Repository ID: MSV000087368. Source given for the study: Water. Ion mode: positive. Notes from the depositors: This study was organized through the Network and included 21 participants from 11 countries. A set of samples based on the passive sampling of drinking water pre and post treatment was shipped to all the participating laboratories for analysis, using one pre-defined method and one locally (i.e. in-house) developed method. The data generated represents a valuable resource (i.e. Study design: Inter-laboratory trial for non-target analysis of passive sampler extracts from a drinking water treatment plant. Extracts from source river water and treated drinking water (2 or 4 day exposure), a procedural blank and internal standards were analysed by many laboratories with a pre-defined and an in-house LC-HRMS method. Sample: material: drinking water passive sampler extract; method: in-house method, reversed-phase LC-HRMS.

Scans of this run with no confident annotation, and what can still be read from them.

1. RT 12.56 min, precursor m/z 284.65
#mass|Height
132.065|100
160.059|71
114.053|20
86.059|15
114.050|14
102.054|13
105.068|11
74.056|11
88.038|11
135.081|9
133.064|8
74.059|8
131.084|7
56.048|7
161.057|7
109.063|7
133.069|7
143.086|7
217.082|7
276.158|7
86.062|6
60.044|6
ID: Not annotated.

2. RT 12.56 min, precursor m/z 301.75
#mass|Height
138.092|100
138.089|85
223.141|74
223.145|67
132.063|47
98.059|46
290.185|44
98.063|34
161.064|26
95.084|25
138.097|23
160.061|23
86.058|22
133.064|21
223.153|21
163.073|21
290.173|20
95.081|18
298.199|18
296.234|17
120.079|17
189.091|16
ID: Not annotated.

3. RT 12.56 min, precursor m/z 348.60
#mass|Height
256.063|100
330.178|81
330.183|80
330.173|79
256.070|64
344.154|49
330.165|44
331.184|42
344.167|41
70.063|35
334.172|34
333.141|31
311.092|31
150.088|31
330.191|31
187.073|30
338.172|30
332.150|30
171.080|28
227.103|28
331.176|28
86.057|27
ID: No annotation.

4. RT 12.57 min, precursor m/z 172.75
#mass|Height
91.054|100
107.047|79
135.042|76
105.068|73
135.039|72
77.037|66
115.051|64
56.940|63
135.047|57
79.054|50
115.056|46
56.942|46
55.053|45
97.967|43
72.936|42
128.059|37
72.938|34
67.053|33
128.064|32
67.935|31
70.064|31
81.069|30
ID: Unassigned.

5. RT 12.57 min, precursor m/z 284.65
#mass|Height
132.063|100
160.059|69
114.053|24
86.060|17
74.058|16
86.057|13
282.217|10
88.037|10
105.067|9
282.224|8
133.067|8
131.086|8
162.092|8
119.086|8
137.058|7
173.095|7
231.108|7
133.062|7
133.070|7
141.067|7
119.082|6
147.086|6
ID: No annotation.

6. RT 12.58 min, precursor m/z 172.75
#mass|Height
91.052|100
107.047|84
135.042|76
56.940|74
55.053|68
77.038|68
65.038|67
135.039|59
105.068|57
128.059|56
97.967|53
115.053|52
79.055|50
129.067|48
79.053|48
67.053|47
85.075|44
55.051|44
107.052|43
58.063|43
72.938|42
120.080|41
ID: Unknown.

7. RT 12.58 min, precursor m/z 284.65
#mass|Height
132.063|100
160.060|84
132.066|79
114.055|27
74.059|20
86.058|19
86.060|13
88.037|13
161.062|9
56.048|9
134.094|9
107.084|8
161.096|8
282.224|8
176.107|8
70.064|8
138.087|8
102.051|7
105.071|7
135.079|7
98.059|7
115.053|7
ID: No confident match or formula.

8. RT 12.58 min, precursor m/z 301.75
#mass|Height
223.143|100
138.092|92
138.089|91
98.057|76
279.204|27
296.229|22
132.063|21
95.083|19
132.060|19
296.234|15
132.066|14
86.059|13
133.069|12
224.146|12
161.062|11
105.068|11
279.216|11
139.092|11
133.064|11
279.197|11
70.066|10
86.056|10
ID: Small ions: 70.066 C4H8N+.

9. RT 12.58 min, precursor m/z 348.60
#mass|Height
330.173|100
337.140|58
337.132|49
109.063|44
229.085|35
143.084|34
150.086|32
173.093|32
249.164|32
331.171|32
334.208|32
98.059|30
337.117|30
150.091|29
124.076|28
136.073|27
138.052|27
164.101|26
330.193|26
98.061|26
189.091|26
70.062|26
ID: Small ions: 124.076 C7H10NO+.

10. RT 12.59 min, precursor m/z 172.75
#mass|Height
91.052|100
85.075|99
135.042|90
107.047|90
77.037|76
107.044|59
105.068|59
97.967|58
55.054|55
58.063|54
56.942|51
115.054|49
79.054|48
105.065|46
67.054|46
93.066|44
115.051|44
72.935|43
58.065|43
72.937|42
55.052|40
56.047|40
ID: No annotation.

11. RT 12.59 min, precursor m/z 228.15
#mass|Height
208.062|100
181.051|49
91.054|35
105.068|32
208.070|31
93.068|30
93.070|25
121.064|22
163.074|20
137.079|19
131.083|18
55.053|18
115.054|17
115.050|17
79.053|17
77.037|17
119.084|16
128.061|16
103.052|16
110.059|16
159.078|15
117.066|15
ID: Small ions: 115.054 C9H7+, 93.070 C7H9+.

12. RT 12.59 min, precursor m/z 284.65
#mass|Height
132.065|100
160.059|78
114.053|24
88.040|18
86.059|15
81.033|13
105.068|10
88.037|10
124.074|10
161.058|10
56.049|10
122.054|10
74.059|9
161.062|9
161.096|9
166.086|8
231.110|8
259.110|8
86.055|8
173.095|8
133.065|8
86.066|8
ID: Small ions: 81.033 C5H5O+, 56.049 C3H6N+.

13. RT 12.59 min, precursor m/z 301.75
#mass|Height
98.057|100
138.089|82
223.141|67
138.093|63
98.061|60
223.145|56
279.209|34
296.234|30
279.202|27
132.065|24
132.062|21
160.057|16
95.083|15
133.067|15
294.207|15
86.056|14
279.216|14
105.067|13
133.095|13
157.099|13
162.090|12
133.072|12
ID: Unknown.

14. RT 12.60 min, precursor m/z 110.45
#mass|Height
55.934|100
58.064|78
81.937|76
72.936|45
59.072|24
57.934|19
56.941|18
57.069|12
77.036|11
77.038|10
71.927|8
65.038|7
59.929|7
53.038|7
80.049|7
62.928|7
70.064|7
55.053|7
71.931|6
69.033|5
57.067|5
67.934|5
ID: No annotation.

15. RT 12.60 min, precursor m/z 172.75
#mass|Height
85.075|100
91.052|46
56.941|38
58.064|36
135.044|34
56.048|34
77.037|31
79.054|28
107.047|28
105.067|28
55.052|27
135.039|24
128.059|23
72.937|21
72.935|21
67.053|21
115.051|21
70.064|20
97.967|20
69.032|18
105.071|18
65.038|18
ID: No confident match or formula.

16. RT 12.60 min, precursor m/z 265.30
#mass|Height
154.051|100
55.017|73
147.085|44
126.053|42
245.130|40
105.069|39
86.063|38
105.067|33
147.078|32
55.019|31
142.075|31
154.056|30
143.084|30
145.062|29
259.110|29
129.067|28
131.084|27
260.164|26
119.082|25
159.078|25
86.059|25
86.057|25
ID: Unassigned.

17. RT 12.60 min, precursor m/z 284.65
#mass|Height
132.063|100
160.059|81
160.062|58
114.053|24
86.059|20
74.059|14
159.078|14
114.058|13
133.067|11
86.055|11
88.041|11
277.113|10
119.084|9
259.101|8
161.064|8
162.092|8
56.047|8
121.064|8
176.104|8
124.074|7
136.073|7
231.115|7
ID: Not annotated.

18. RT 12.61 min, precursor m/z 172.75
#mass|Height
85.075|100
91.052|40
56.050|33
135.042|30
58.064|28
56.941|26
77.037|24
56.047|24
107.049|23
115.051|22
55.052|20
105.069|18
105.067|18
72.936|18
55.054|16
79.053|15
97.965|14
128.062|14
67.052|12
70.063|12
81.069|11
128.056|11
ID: No annotation.

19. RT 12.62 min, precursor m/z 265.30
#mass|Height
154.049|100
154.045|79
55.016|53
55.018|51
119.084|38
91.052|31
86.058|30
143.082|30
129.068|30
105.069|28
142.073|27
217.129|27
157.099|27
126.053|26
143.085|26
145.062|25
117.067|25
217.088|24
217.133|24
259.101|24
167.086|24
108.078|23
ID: Small ions: 55.018 C3H3O+.

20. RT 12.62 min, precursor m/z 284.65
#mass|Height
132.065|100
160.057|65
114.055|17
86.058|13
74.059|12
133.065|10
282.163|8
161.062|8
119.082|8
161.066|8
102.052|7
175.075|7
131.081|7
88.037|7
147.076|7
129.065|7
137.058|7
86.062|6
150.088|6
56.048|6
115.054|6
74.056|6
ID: No annotation.

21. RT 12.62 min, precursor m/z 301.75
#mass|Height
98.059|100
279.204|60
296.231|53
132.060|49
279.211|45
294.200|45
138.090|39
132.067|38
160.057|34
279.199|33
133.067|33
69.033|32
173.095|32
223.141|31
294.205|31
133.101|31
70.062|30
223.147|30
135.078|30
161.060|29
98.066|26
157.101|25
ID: Unassigned.

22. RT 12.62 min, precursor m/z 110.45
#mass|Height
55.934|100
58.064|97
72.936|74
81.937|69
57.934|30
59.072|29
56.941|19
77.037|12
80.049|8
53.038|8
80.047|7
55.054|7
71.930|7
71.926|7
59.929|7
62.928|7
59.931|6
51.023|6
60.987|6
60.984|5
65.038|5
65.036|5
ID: No confident match or formula.
